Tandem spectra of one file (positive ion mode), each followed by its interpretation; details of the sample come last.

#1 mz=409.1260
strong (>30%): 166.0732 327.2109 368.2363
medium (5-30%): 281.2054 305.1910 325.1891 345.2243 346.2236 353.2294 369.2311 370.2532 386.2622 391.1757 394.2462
Tentative composition C19H25N2O4S2+. This scan alone may not settle the call. Some main peaks are unassigned, so the spectrum may be mixed. It comes off at 2.4 min.

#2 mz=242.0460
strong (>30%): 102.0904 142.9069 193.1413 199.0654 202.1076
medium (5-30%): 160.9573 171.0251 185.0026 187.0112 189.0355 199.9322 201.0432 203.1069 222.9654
Formula: undetermined. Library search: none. It comes off at 2.4 min.

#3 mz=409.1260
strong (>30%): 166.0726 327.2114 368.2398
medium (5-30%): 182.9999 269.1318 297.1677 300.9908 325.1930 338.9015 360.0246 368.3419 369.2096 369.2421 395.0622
Tentative composition C19H25N2O4S2+. This scan alone may not settle the call. Some main peaks are unassigned, so the spectrum may be mixed. It comes off at 2.5 min.

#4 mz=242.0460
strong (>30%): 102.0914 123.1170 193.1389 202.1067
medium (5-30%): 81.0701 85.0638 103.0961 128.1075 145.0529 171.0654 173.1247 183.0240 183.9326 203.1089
Formula: undetermined. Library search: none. It comes off at 2.5 min.

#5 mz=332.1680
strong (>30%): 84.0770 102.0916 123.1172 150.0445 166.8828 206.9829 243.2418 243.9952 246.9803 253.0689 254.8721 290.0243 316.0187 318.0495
Low-mass fragments fit 123.1172 C9H15+, 102.0916 C5H12NO+. Formula: undetermined. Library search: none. It comes off at 2.5 min.

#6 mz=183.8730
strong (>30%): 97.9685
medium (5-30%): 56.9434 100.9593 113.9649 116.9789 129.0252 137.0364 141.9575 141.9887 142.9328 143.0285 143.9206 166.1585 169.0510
Reads as inorganic or metal-containing ion. This scan alone may not settle the call. (p = 0.71). It comes off at 2.5 min.

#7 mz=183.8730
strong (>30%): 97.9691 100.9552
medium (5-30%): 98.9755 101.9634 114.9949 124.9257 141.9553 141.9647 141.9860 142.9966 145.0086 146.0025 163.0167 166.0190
Reads as inorganic or metal-containing ion. This scan alone may not settle the call. (p = 0.74). It comes off at 2.5 min.

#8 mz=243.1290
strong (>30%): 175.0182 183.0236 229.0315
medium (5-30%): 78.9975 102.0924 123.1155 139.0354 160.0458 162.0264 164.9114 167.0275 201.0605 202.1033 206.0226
Formula: undetermined. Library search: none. It comes off at 2.5 min.

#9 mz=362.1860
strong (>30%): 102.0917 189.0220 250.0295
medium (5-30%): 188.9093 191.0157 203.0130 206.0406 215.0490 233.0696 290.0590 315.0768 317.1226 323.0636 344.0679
Low-mass fragments fit 102.0917 C5H12NO+. Formula: undetermined. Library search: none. It comes off at 2.5 min.

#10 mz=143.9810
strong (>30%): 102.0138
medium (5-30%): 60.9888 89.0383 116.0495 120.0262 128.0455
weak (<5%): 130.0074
Formula: undetermined. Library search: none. It comes off at 2.6 min.

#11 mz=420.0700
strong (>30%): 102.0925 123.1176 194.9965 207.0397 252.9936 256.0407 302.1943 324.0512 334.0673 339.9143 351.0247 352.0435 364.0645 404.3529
Low-mass fragments fit 123.1176 C9H15+. Formula: undetermined. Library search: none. It comes off at 2.6 min.

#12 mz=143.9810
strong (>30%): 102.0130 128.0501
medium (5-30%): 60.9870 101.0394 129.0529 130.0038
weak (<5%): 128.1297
Formula: undetermined. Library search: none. It comes off at 2.6 min.

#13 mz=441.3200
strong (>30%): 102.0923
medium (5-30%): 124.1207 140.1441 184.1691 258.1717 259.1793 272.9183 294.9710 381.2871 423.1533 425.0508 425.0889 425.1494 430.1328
Low-mass fragments fit 140.1441 C9H18N+, 102.0923 C5H12NO+. Formula: undetermined. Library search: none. It comes off at 2.6 min.

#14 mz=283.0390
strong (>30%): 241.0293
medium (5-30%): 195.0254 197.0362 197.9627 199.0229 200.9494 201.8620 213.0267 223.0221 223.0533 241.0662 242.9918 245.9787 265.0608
Losses from the precursor: C2H2O to 241.0293. Ranked ion formulas (unconfirmed): C11H11N2O5S+ (36% of fragment height). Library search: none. It comes off at 2.7 min.

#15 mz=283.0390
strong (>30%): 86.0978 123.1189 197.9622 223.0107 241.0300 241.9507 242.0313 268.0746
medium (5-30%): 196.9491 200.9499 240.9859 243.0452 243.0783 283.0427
Formula: undetermined. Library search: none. It comes off at 2.7 min.

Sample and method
Sample origin: Lecanicillium psalliotae
Mass spectrometer: Xevo TQ MS
Study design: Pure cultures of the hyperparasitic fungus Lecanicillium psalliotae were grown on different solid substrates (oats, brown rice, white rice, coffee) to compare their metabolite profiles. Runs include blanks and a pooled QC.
Medium: white rice
Strain: H35
Study: L psaliote H35 pure compared on three substrates
Repository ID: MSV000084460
